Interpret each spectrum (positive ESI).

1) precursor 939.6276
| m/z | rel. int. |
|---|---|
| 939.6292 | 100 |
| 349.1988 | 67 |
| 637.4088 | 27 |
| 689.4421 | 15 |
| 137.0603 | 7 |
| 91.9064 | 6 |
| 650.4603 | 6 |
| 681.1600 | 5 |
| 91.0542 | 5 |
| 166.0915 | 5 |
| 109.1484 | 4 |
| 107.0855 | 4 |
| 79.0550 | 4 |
Low-mass fragments fit 137.0603 C8H9O2+, 107.0855 C8H11+, 91.0542 C7H7+. No formula scored well. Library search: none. It comes off at 11.6 min.

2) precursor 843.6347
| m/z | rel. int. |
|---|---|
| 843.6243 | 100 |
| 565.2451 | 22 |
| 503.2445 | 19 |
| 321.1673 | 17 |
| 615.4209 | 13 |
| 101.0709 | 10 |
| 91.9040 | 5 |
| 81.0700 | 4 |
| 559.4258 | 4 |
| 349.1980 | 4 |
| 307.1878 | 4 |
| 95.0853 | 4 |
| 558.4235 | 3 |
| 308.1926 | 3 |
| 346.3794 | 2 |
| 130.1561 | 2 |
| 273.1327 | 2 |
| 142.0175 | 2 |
Low-mass fragments fit 101.0709 C4H9N2O+, 95.0853 C7H11+, 81.0700 C6H9+. No formula scored well. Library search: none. It comes off at 11.7 min.

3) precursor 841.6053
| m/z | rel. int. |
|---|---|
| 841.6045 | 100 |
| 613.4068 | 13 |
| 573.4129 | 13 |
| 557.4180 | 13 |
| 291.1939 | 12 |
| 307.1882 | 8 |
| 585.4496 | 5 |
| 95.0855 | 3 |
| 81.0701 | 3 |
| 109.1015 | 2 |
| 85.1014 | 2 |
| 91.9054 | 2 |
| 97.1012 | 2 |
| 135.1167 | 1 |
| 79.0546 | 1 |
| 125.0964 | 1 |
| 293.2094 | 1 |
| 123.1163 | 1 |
Low-mass fragments fit 135.1167 C10H15+, 125.0964 C8H13O+, 109.1015 C8H13+, 97.1012 C7H13+, 95.0855 C7H11+, 85.1014 C6H13+, 81.0701 C6H9+, 79.0546 C6H7+. No formula scored well. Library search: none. It comes off at 11.7 min.

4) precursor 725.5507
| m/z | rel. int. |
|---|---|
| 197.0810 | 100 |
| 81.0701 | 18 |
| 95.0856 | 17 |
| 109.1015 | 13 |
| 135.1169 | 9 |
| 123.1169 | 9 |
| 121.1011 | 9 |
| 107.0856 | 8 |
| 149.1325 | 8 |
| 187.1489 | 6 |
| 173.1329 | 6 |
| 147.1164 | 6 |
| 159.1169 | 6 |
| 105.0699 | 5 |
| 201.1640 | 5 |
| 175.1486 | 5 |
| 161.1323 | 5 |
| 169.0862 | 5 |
Candidate ion formulas, none certain: C49H73O4+ (100% of fragment height); C42H78O7P+ (100% of fragment height). The first would be C49H72O4 as [M+H]+. If C49H73O4+: assigned ions: 201.1640 C15H21+, 197.0810 C10H13O4+, 187.1489 C14H19+, 175.1486 C13H19+, 173.1329 C13H17+, 169.0862 C9H13O3+, 161.1323 C12H17+, 159.1169 C12H15+, 149.1325 C11H17+, 147.1164 C11H15+, 135.1169 C10H15+, 123.1169 C9H15+, 109.1015 C8H13+, 107.0856 C8H11+, 105.0699 C8H9+, 95.0856 C7H11+, 81.0701 C6H9+. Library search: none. It comes off at 11.7 min.

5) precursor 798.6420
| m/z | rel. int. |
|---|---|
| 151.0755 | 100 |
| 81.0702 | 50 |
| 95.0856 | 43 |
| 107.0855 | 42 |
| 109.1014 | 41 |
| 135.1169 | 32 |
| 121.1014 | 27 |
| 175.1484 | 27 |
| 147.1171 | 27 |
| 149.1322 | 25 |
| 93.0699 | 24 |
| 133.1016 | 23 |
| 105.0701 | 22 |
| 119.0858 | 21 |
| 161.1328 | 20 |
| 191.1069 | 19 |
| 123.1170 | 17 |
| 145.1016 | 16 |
Low-mass fragments fit 161.1328 C12H17+, 149.1322 C11H17+, 147.1171 C11H15+, 145.1016 C11H13+, 135.1169 C10H15+, 133.1016 C10H13+, 123.1170 C9H15+, 119.0858 C9H11+, 109.1014 C8H13+, 107.0855 C8H11+, 105.0701 C8H9+, 95.0856 C7H11+, 93.0699 C7H9+, 81.0702 C6H9+. No formula scored well. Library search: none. It comes off at 11.8 min.

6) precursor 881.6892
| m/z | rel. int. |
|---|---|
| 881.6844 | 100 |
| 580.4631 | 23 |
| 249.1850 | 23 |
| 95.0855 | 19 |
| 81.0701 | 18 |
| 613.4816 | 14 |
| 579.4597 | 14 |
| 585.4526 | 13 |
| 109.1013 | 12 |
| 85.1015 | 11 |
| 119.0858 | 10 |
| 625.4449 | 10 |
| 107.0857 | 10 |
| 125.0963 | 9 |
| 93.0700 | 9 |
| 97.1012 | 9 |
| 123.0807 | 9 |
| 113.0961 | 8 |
Best ion formula, uncertain: C53H94NaO8+. This scan alone may not settle the call. Estimated probability 0.73. It comes off at 11.9 min.
Peak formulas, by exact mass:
  m/z 81.0701 C6H9+
  m/z 85.1015 C6H13+
  m/z 93.0700 C7H9+
  m/z 95.0855 C7H11+
  m/z 97.1012 C7H13+
  m/z 107.0857 C8H11+
  m/z 109.1013 C8H13+
  m/z 113.0961 C7H13O+
  m/z 119.0858 C9H11+
  m/z 123.0807 C8H11O+
  m/z 125.0963 C8H13O+
  m/z 249.1850 C16H25O2+
  m/z 579.4597 C33H64NaO6+
  m/z 585.4526 C37H61O5+
  m/z 625.4449 C37H62NaO6+
  m/z 881.6844 C53H94NaO8+ precursor

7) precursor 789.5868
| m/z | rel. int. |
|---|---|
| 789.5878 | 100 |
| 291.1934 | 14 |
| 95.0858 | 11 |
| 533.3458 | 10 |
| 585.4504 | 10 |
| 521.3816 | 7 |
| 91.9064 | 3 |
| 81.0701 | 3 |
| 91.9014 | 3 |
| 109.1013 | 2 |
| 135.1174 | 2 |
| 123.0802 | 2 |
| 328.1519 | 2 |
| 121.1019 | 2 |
Low-mass fragments fit 135.1174 C10H15+, 123.0802 C8H11O+, 109.1013 C8H13+, 95.0858 C7H11+, 81.0701 C6H9+. No formula scored well. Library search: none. It comes off at 11.9 min.

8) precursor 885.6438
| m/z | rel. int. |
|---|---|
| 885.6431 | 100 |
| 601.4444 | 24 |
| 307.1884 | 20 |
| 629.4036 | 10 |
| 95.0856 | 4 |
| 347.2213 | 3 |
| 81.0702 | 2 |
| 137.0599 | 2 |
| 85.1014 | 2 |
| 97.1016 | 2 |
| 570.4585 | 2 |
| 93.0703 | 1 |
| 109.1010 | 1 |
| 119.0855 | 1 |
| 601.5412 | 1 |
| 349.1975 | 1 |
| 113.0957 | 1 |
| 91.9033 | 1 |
Low-mass fragments fit 137.0599 C8H9O2+, 119.0855 C9H11+, 109.1010 C8H13+, 97.1016 C7H13+, 95.0856 C7H11+, 93.0703 C7H9+, 85.1014 C6H13+, 81.0702 C6H9+. No formula scored well. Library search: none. It comes off at 11.9 min.

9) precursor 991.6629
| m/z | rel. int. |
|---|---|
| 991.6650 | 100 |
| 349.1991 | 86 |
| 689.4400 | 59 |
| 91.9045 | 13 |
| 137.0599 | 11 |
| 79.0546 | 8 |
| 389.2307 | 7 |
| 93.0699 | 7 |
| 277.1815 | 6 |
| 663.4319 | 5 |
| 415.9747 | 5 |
Low-mass fragments fit 93.0699 C7H9+, 79.0546 C6H7+. No formula scored well. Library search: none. It comes off at 11.9 min.

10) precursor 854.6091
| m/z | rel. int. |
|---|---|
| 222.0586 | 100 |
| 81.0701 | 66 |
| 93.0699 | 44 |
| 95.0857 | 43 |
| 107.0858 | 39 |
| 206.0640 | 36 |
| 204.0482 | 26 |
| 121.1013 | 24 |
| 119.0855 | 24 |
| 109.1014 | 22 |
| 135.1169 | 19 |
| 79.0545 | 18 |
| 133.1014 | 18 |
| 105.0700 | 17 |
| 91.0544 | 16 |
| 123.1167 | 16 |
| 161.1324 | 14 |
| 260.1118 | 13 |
Low-mass fragments fit 161.1324 C12H17+, 135.1169 C10H15+, 133.1014 C10H13+, 123.1167 C9H15+, 119.0855 C9H11+, 109.1014 C8H13+, 107.0858 C8H11+, 105.0700 C8H9+, 95.0857 C7H11+, 93.0699 C7H9+, 91.0544 C7H7+, 81.0701 C6H9+, 79.0545 C6H7+. Often a marker: 91.0544 (benzyl or tropylium); isomers are possible. No formula scored well. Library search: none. It comes off at 12.0 min.

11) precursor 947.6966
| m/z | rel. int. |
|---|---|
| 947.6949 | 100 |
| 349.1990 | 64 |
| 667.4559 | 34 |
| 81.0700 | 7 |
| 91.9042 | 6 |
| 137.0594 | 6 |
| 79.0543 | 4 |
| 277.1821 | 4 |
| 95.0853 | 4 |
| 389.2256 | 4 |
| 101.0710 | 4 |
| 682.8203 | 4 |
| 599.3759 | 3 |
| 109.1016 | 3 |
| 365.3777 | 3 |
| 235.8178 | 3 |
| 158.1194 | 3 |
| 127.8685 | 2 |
Low-mass fragments fit 109.1016 C8H13+, 101.0710 C4H9N2O+, 95.0853 C7H11+, 81.0700 C6H9+, 79.0543 C6H7+. No formula scored well. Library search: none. It comes off at 12.0 min.

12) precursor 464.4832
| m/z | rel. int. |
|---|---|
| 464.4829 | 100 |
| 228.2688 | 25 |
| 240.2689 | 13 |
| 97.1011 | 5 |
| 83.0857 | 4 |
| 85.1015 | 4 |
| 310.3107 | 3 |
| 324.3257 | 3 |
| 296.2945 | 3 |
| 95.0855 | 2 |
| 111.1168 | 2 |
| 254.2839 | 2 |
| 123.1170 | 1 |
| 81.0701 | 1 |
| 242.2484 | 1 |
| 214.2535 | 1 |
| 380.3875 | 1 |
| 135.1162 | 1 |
Best ion formula, uncertain: C31H62NO+. Estimated probability 0.90. It comes off at 12.0 min.
Possible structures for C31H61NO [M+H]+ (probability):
  N-tridecyloctadec-9-enamide, CCCCCCCCC=CCCCCCCCC(=O)NCCCCCCCCCCCCC 0.12
  none of these 0.88
Peak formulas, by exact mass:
  m/z 81.0701 C6H9+
  m/z 83.0857 C6H11+
  m/z 85.1015 C6H13+
  m/z 95.0855 C7H11+
  m/z 97.1011 C7H13+
  m/z 111.1168 C8H15+
  m/z 123.1170 C9H15+
  m/z 214.2535 C14H32N+
  m/z 228.2688 C15H34N+
  m/z 240.2689 C16H34N+
  m/z 242.2484 C15H32NO+
  m/z 254.2839 C17H36N+
  m/z 296.2945 C19H38NO+
  m/z 310.3107 C20H40NO+
  m/z 324.3257 C21H42NO+
  m/z 464.4829 C31H62NO+ precursor

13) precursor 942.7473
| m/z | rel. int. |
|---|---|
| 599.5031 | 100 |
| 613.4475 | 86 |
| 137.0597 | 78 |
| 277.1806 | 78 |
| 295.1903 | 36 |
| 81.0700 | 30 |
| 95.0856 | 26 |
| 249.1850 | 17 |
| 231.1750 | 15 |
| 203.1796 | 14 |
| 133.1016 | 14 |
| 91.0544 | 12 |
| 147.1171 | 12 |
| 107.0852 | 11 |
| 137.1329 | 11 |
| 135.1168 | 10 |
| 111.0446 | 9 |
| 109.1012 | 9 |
Low-mass fragments fit 147.1171 C11H15+, 137.1329 C10H17+, 135.1168 C10H15+, 133.1016 C10H13+, 111.0446 C6H7O2+, 109.1012 C8H13+, 107.0852 C8H11+, 95.0856 C7H11+, 91.0544 C7H7+, 81.0700 C6H9+. No formula scored well. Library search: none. It comes off at 12.0 min.

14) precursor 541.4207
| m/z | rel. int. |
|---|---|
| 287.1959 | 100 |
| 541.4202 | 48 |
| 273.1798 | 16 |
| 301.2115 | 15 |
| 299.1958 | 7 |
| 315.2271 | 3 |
Candidate ion formulas, none certain: C32H62O2PS+ (75% of fragment height). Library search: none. It comes off at 12.1 min.

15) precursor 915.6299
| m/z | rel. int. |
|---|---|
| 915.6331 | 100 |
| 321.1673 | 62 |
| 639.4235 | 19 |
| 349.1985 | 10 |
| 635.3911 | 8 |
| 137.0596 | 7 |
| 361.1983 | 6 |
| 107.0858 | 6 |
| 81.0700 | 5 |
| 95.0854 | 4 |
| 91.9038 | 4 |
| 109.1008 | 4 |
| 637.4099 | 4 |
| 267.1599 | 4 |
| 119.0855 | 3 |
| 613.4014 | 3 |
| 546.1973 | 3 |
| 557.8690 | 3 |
Low-mass fragments fit 119.0855 C9H11+, 109.1008 C8H13+, 107.0858 C8H11+, 95.0854 C7H11+, 81.0700 C6H9+. No formula scored well. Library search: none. It comes off at 12.1 min.

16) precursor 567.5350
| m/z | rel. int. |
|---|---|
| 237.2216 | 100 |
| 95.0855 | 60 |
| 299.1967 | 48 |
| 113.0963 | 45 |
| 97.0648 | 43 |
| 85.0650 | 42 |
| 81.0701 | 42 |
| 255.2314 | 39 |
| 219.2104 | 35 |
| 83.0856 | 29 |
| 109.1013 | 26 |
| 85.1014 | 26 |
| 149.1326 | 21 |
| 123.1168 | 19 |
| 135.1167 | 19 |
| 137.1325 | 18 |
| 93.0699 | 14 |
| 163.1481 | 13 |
Best ion formula, uncertain: C36H71O4+. Estimated probability 0.76. It comes off at 12.1 min.
Peak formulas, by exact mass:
  m/z 81.0701 C6H9+
  m/z 83.0856 C6H11+
  m/z 85.0650 C5H9O+
  m/z 85.1014 C6H13+
  m/z 93.0699 C7H9+
  m/z 95.0855 C7H11+
  m/z 97.0648 C6H9O+
  m/z 109.1013 C8H13+
  m/z 113.0963 C7H13O+
  m/z 123.1168 C9H15+
  m/z 135.1167 C10H15+
  m/z 137.1325 C10H17+
  m/z 149.1326 C11H17+
  m/z 163.1481 C12H19+
  m/z 219.2104 C16H27+
  m/z 237.2216 C16H29O+
  m/z 255.2314 C16H31O2+

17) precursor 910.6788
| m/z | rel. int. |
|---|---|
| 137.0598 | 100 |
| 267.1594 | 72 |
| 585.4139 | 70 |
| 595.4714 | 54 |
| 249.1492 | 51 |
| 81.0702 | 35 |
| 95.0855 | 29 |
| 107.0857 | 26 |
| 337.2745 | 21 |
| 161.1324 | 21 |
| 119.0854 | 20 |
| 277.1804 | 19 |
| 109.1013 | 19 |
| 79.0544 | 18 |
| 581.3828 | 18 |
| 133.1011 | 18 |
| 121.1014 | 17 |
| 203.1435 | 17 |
Low-mass fragments fit 161.1324 C12H17+, 133.1011 C10H13+, 119.0854 C9H11+, 109.1013 C8H13+, 107.0857 C8H11+, 95.0855 C7H11+, 81.0702 C6H9+, 79.0544 C6H7+. No formula scored well. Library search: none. It comes off at 12.1 min.

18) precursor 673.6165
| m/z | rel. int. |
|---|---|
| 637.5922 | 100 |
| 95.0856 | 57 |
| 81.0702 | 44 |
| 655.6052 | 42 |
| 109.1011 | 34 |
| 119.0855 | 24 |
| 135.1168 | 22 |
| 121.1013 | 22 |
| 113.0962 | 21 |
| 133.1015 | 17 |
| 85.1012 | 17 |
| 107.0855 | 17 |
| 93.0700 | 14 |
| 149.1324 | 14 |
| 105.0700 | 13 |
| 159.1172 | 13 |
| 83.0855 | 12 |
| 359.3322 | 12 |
Losses from the precursor: H2O to 655.6052. Low-mass fragments fit 159.1172 C12H15+, 149.1324 C11H17+, 135.1168 C10H15+, 133.1015 C10H13+, 119.0855 C9H11+, 113.0962 C7H13O+, 109.1011 C8H13+, 107.0855 C8H11+, 105.0700 C8H9+, 95.0856 C7H11+, 93.0700 C7H9+, 85.1012 C6H13+, 83.0855 C6H11+, 81.0702 C6H9+. No formula scored well. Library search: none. It comes off at 12.1 min.

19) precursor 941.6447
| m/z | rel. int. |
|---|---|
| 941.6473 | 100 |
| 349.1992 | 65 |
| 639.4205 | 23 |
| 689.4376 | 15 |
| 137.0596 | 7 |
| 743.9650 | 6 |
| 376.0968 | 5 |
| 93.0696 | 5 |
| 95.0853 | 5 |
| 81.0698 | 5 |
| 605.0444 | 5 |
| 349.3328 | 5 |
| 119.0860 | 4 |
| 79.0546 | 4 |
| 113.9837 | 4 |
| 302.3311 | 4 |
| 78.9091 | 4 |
Low-mass fragments fit 119.0860 C9H11+, 95.0853 C7H11+, 93.0696 C7H9+, 81.0698 C6H9+, 79.0546 C6H7+. No formula scored well. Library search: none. It comes off at 12.1 min.

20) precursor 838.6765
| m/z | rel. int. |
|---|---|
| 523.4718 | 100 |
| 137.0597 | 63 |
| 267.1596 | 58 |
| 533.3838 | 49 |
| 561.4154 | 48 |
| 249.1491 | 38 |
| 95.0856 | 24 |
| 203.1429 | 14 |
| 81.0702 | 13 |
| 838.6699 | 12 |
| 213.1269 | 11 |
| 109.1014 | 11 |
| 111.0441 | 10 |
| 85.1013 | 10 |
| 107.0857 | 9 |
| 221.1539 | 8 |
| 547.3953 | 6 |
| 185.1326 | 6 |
Low-mass fragments fit 111.0441 C6H7O2+, 109.1014 C8H13+, 107.0857 C8H11+, 95.0856 C7H11+, 85.1013 C6H13+, 81.0702 C6H9+. No formula scored well. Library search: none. It comes off at 12.2 min.

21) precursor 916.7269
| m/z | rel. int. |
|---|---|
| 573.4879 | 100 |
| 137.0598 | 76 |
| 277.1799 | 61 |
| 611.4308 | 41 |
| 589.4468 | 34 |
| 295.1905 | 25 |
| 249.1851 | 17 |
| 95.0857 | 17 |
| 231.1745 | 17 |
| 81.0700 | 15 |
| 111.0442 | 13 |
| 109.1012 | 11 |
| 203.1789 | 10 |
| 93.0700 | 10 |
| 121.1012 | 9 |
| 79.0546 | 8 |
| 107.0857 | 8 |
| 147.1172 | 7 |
Low-mass fragments fit 147.1172 C11H15+, 111.0442 C6H7O2+, 109.1012 C8H13+, 107.0857 C8H11+, 95.0857 C7H11+, 93.0700 C7H9+, 81.0700 C6H9+, 79.0546 C6H7+. No formula scored well. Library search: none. It comes off at 12.2 min.

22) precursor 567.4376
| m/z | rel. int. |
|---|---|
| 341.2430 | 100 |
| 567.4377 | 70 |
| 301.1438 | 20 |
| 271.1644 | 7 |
Candidate ion formulas, none certain: C32H59N2O6+ (83% of fragment height). If C32H59N2O6+: main product ions: 341.2430 C18H33N2O4+, 301.1438 C18H21O4+. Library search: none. It comes off at 12.2 min.

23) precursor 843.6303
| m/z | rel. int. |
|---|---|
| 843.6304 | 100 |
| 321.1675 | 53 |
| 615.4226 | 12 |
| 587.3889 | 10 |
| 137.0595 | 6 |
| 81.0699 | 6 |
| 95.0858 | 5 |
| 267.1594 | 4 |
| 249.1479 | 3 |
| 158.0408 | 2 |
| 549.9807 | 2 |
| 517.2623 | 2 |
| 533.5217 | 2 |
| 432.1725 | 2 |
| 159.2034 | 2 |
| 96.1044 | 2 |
Low-mass fragments fit 95.0858 C7H11+, 81.0699 C6H9+. No formula scored well. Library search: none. It comes off at 12.2 min.

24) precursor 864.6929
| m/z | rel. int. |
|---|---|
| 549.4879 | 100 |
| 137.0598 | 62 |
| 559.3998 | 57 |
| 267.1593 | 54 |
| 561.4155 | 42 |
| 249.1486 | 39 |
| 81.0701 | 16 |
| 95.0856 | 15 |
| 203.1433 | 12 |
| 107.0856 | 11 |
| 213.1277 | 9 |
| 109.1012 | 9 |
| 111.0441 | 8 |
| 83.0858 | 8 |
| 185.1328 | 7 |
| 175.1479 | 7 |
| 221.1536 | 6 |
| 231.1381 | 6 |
Best ion formula, uncertain: C51H94NO9+. Estimated probability 0.56. It comes off at 12.2 min.
Peak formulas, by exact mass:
  m/z 81.0701 C6H9+
  m/z 83.0858 C6H11+
  m/z 95.0856 C7H11+
  m/z 107.0856 C8H11+
  m/z 109.1012 C8H13+
  m/z 111.0441 C6H7O2+
  m/z 137.0598 C8H9O2+
  m/z 175.1479 C13H19+
  m/z 185.1328 C14H17+
  m/z 203.1433 C14H19O+
  m/z 213.1277 C15H17O+
  m/z 221.1536 C14H21O2+
  m/z 231.1381 C15H19O2+
  m/z 249.1486 C15H21O3+
  m/z 267.1593 C15H23O4+
  m/z 549.4879 C35H65O4+
  m/z 561.4155 C34H57O6+

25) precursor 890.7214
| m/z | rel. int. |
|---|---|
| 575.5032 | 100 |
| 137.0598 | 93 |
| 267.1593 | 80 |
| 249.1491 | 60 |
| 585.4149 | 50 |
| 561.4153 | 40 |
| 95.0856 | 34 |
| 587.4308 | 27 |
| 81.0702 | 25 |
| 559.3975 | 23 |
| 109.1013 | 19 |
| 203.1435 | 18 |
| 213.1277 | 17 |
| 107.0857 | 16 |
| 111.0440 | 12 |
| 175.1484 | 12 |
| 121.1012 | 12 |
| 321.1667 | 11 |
Low-mass fragments fit 111.0440 C6H7O2+, 109.1013 C8H13+, 107.0857 C8H11+, 95.0856 C7H11+, 81.0702 C6H9+. No formula scored well. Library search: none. It comes off at 12.3 min.

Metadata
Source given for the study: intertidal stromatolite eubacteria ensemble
MS platform: Q Exactive
Preparation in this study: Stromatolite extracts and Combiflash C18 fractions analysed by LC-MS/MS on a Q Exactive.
Run details: setting: intertidal pool
Title: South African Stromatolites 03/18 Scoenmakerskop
